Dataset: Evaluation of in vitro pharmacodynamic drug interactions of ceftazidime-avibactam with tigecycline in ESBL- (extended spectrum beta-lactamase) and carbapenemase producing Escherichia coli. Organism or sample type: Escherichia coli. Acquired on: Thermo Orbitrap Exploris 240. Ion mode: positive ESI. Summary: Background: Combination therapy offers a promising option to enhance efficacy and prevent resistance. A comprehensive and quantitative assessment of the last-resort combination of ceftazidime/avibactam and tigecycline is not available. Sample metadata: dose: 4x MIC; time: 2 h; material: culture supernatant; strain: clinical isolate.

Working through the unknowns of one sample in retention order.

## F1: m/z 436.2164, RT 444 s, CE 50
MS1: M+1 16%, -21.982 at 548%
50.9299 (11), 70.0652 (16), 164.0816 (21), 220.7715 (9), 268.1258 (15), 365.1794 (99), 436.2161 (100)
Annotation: Tentative composition C18H31N5NaO6+. Confidence 0.73.
Fragment ions: 70.0652 C4H8N+; 164.0816 C8H10N3O+; 365.1794 C15H26N4NaO5+ (C3H5NO lost); 436.2161 C18H31N5NaO6+ precursor

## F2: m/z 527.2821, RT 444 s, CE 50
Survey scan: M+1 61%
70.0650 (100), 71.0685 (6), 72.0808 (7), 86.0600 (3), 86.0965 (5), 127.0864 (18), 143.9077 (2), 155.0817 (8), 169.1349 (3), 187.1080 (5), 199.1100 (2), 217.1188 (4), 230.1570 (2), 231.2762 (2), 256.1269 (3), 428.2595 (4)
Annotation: Low-mass fragments fit 155.0817 C7H11N2O2+, 127.0864 C6H11N2O+, 72.0808 C4H10N+, 70.0650 C4H8N+.

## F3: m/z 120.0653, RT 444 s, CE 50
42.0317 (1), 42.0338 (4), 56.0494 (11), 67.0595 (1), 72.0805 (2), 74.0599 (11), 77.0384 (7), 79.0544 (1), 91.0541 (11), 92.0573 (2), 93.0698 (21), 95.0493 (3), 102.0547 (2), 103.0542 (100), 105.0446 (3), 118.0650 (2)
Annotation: Ion formula C4H10NO3+; adduct and structure open. The spectrum may be mixed.

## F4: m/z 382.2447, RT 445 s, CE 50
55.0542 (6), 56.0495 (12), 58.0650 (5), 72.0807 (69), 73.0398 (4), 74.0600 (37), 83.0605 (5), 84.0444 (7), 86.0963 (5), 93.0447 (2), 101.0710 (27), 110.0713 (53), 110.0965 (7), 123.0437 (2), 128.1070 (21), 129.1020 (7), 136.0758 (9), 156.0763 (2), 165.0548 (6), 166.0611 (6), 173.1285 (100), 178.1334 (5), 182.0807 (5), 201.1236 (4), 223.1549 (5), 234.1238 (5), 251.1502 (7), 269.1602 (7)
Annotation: [M+H]+ of C18H31N5O4; a weak lead is CCC(C)C(N)C(=O)NC(Cc1cnc[nH]1)C(=O)NC(CC(C)C)C(=O)O or something close to it. Likely class: Polypeptides. Confidence 0.51. The spectrum may be mixed.
Fragment ions: 55.0542 C4H7+; 56.0495 C3H6N+; 58.0650 C3H8N+; 72.0807 C4H10N+; 73.0398 C2H5N2O+; 74.0600 C3H8NO+; 83.0605 C4H7N2+; 84.0444 C4H6NO+; 86.0963 C5H12N+; 101.0710 C4H9N2O+; 110.0713 C5H8N3+; 110.0965 C7H12N+; 128.1070 C7H14NO+; 129.1020 C6H13N2O+; 136.0758 C8H10NO+; 165.0548 C9H9O3+; 166.0611 C7H8N3O2+; 173.1285 C8H17N2O2+; 178.1334 C10H16N3+; 182.0807 C9H12NO3+; 201.1236 C9H17N2O3+; 223.1549 C11H19N4O+; 234.1238 C12H16N3O2+; 251.1502 C12H19N4O2+; 269.1602 C12H21N4O3+

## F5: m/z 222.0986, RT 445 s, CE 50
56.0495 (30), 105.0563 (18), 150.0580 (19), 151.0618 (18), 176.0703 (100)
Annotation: Ion formula C8H17N2O3S+; adduct and structure open. What was isolated is the M+1 isotope of that ion.

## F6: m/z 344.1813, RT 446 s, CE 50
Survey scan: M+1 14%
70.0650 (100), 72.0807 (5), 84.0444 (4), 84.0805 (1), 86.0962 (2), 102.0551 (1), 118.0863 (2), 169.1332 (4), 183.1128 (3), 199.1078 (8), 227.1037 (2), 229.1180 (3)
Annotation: [M+H]+ of C15H25N3O6; a weak lead is Pro-Glu-Val, CC(C)C(NC(=O)C(CCC(=O)O)NC(=O)C1CCCN1)C(=O)O or something close to it. Confidence 0.59.
Fragment ions: 70.0650 C4H8N+; 72.0807 C4H10N+; 199.1078 C9H15N2O3+
Ranked candidates for C15H25N3O6 [M+H]+: Pro-Glu-Val, CC(C)C(NC(=O)C(CCC(=O)O)NC(=O)C1CCCN1)C(=O)O: 0.59; none of these: 0.41

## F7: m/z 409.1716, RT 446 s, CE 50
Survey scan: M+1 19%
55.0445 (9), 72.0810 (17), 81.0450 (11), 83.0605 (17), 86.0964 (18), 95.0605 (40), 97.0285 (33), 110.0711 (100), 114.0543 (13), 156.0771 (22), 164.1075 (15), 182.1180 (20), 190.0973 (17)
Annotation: Ranked ion formulas (unconfirmed): C18H25N4O7+ 0.60. If right, neutral C18H24N4O7, [M+H]+. If C18H25N4O7+: fragments: 190.0973 C10H12N3O+, 182.1180 C10H16NO2+, 164.1075 C10H14NO+, 156.0771 C6H10N3O2+, 114.0543 C5H8NO2+, 110.0711 C5H8N3+, 97.0285 C5H5O2+, 95.0605 C5H7N2+, 86.0964 C5H12N+, 83.0605 C4H7N2+, 81.0450 C4H5N2+, 72.0810 C4H10N+.

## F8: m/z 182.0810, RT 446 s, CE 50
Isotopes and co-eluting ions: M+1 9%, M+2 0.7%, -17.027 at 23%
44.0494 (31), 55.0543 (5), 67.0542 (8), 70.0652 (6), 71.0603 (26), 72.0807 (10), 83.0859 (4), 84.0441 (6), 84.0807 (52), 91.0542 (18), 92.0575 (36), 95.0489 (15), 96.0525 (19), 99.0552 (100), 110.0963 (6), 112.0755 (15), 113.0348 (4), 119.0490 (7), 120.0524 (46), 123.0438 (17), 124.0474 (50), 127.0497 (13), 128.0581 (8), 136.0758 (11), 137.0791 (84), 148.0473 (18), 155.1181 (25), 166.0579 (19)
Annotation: Ion formula C9H12NO3+; adduct and structure open. May be an in-source fragment. Some main peaks are unassigned, so the spectrum may be mixed.
